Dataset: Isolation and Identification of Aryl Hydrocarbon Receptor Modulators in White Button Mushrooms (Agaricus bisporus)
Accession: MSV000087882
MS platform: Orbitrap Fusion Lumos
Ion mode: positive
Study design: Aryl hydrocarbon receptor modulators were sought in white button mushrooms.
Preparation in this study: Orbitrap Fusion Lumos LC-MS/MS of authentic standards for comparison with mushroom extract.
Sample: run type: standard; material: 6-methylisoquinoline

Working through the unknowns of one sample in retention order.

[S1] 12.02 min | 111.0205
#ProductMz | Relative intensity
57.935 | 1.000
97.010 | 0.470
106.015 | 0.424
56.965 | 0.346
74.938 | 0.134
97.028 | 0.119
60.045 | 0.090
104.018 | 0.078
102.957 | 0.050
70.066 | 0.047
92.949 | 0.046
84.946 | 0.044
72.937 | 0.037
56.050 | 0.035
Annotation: Reads as inorganic or metal-containing ion. This scan alone may not settle the call. Estimated probability 0.78.

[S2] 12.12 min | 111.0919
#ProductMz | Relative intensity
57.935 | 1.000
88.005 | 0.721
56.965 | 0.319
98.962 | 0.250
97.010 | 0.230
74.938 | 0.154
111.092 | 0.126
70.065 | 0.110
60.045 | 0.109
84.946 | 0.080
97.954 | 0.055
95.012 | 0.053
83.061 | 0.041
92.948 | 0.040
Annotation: Ion formula probably C6H11N2+. This scan alone may not settle the call. Some main peaks are unassigned, so the spectrum may be mixed.

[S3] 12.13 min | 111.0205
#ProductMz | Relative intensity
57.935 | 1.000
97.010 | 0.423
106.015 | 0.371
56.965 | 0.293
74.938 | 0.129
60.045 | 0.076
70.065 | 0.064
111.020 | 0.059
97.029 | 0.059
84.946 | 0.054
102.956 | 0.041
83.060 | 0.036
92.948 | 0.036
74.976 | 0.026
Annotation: Reads as inorganic or metal-containing ion. This scan alone may not settle the call. Estimated probability 0.78.

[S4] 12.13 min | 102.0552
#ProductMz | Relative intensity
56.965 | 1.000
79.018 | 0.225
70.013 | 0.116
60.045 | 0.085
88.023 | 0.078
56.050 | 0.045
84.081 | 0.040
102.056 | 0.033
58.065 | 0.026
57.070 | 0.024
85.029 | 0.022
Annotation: Ion formula probably C4H8NO2+. Some main peaks are unassigned, so the spectrum may be mixed.

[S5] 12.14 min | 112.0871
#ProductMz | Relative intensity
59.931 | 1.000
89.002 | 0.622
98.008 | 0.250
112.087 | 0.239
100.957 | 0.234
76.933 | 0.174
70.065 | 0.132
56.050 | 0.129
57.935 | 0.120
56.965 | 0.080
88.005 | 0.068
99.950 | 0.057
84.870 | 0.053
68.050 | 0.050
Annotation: Ion formula probably C5H10N3+. Some main peaks are unassigned, so the spectrum may be mixed.

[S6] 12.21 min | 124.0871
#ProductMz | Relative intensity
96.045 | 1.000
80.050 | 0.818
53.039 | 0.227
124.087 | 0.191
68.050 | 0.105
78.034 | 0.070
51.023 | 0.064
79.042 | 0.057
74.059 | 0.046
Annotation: Likely formula C6H9N3 ([M+H]+, ion C6H10N3+). Estimated probability 0.99.
Peak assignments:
51.023 C4H3+
53.039 C4H5+
68.050 C4H6N+
78.034 C5H4N+
80.050 C5H6N+
124.087 C6H10N3+ (precursor)
Ranked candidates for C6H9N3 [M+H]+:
benzene-1,3,5-triamine, Nc1cc(N)cc(N)c1 (0.12)
2,5-dimethylpyrimidin-4-amine, Cc1ncc(C)c(N)n1 (0.05)
2-amino-4,6-dimethylpyrimidine, Cc1cc(C)nc(N)n1 (0.04)
other (0.79)

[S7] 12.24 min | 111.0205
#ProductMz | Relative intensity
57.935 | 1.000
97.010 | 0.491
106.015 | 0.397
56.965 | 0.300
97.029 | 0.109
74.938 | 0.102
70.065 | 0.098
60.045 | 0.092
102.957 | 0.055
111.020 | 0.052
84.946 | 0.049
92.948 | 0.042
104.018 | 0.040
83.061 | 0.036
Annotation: Reads as inorganic or metal-containing ion. This scan alone may not settle the call. Estimated probability 0.78.

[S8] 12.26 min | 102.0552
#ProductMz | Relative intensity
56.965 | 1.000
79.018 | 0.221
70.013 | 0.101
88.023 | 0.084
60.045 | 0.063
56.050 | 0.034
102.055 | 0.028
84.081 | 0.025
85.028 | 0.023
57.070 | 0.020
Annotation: Ion formula probably C4H8NO2+. Some main peaks are unassigned, so the spectrum may be mixed.

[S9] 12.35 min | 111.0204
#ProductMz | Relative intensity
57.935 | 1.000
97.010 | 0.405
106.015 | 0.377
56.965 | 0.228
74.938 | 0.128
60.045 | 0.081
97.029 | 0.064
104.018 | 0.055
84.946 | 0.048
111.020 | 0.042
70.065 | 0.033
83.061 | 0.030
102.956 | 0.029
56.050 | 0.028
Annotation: Reads as inorganic or metal-containing ion. This scan alone may not settle the call. Estimated probability 0.78.

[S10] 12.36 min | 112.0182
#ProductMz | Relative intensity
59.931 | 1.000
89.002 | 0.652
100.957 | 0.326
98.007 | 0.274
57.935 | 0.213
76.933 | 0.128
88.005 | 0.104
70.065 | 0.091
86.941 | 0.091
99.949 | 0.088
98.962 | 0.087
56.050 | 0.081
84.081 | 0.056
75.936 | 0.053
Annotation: Reads as inorganic or metal-containing ion. Estimated probability 0.80.

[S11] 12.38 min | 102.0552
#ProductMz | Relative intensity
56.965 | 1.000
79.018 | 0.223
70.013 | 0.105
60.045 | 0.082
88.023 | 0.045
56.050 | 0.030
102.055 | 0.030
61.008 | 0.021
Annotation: Ion formula probably C4H8NO2+. Some main peaks are unassigned, so the spectrum may be mixed.

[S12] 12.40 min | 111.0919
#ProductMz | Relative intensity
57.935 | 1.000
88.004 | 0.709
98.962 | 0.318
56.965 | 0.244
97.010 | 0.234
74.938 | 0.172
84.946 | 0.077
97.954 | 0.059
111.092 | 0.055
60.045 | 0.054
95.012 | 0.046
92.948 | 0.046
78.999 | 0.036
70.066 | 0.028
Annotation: Ion formula probably C6H11N2+. This scan alone may not settle the call. Some main peaks are unassigned, so the spectrum may be mixed.

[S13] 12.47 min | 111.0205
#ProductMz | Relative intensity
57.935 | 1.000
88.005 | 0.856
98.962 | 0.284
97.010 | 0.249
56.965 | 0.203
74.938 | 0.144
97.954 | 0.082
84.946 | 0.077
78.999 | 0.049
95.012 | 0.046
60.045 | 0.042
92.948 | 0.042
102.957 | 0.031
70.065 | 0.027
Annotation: Reads as inorganic or metal-containing ion. Estimated probability 0.80.

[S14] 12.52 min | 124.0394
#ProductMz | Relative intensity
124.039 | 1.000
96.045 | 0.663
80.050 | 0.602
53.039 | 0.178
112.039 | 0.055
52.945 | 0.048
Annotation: [M+H]+ of C6H5NO2, probably nicotinic acid, O=C(O)c1cccnc1. Likely class: Pyridines and derivatives. Estimated probability 0.74.
Peak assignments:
53.039 C4H5+
80.050 C5H6N+
96.045 C5H6NO+
124.039 C6H6NO2+ (precursor)
Ranked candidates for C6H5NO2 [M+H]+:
nicotinic acid, O=C(O)c1cccnc1 (0.74)
Isonicotinic acid, O=C(O)c1ccncc1 (0.07)
1,4-dihydrofuro[3,4-b]pyrrol-6-one, O=C1OCc2cc[nH]c21 (0.03)
other (0.16)

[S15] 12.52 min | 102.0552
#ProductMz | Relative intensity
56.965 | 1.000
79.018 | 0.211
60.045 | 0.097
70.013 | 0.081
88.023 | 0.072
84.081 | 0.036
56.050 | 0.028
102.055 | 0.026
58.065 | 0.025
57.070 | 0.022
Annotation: Ion formula probably C4H8NO2+. Some main peaks are unassigned, so the spectrum may be mixed.

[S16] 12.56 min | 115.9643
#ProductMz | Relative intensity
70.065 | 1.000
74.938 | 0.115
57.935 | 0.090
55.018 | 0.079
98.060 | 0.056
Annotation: No confident match or formula.

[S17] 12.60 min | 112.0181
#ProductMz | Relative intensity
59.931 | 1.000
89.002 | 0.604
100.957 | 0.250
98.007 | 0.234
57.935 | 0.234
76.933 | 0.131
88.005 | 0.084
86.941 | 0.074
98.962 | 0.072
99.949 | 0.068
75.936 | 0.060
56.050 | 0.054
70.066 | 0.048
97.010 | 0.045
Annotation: Reads as inorganic or metal-containing ion. Estimated probability 0.80.

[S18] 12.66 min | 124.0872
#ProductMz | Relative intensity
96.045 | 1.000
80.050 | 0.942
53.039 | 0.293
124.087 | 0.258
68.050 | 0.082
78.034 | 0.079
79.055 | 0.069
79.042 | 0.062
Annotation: Likely formula C6H9N3 ([M+H]+, ion C6H10N3+). Estimated probability 0.99.
Peak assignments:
53.039 C4H5+
68.050 C4H6N+
78.034 C5H4N+
80.050 C5H6N+
124.087 C6H10N3+ (precursor)
Ranked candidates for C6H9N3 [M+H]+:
benzene-1,3,5-triamine, Nc1cc(N)cc(N)c1 (0.12)
2,5-dimethylpyrimidin-4-amine, Cc1ncc(C)c(N)n1 (0.05)
2-amino-4,6-dimethylpyrimidine, Cc1cc(C)nc(N)n1 (0.04)
other (0.79)

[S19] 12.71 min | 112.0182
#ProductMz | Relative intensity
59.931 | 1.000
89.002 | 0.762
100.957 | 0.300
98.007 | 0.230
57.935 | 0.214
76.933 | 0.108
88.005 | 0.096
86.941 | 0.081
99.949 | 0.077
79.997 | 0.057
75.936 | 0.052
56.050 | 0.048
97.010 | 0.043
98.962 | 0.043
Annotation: Reads as inorganic or metal-containing ion. Estimated probability 0.80.

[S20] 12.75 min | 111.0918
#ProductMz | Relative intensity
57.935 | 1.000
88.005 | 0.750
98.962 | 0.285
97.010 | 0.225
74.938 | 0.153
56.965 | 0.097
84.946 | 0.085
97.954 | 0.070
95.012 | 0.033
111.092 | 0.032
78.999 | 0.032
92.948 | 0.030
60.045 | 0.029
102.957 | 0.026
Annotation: Ion formula probably C6H11N2+. This scan alone may not settle the call. Some main peaks are unassigned, so the spectrum may be mixed.

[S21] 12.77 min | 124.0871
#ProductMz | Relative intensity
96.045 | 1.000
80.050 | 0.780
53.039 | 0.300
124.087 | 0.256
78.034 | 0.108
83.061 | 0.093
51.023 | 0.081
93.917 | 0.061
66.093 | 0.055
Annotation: Likely formula C6H9N3 ([M+H]+, ion C6H10N3+). Estimated probability 0.99.
Peak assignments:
51.023 C4H3+
53.039 C4H5+
78.034 C5H4N+
80.050 C5H6N+
83.061 C4H7N2+
124.087 C6H10N3+ (precursor)
Ranked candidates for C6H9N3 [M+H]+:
benzene-1,3,5-triamine, Nc1cc(N)cc(N)c1 (0.12)
2,5-dimethylpyrimidin-4-amine, Cc1ncc(C)c(N)n1 (0.05)
2-amino-4,6-dimethylpyrimidine, Cc1cc(C)nc(N)n1 (0.04)
other (0.79)

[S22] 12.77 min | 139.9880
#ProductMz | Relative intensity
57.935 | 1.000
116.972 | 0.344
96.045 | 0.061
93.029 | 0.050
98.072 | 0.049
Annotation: Reads as inorganic or metal-containing ion. Estimated probability 0.80.

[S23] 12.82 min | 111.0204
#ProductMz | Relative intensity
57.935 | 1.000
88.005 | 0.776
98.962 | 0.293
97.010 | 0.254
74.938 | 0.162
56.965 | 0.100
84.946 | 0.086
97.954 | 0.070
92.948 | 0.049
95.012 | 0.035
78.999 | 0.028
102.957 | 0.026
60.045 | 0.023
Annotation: Reads as inorganic or metal-containing ion. Estimated probability 0.80.

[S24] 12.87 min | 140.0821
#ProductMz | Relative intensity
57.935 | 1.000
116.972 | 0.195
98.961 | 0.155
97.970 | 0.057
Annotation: Likely formula C6H9N3O ([M+H]+, ion C6H10N3O+). Some main peaks are unassigned, so the spectrum may be mixed.

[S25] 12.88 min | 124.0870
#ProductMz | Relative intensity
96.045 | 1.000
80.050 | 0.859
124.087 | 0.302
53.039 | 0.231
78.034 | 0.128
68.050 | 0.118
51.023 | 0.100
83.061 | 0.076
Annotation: Likely formula C6H9N3 ([M+H]+, ion C6H10N3+). Estimated probability 0.99.
Peak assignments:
51.023 C4H3+
53.039 C4H5+
68.050 C4H6N+
78.034 C5H4N+
80.050 C5H6N+
83.061 C4H7N2+
124.087 C6H10N3+ (precursor)
Ranked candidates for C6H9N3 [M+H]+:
benzene-1,3,5-triamine, Nc1cc(N)cc(N)c1 (0.12)
2,5-dimethylpyrimidin-4-amine, Cc1ncc(C)c(N)n1 (0.05)
2-amino-4,6-dimethylpyrimidine, Cc1cc(C)nc(N)n1 (0.04)
other (0.79)

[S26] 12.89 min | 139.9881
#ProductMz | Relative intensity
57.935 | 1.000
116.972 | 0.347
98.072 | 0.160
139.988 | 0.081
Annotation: Reads as inorganic or metal-containing ion. Estimated probability 0.80.

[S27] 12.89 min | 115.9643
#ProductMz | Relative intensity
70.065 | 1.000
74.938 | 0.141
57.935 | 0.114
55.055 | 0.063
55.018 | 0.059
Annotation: No confident match or formula.

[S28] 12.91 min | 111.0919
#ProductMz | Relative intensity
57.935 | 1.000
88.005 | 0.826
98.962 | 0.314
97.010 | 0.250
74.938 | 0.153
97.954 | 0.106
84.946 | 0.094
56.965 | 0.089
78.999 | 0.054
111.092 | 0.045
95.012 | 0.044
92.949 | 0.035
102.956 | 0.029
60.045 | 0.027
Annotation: Ion formula probably C6H11N2+. This scan alone may not settle the call. Some main peaks are unassigned, so the spectrum may be mixed.

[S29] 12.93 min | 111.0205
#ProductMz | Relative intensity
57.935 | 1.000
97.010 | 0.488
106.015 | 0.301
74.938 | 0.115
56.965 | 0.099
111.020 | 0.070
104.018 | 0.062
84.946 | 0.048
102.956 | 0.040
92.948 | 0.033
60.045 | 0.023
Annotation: Reads as inorganic or metal-containing ion. This scan alone may not settle the call. Estimated probability 0.78.
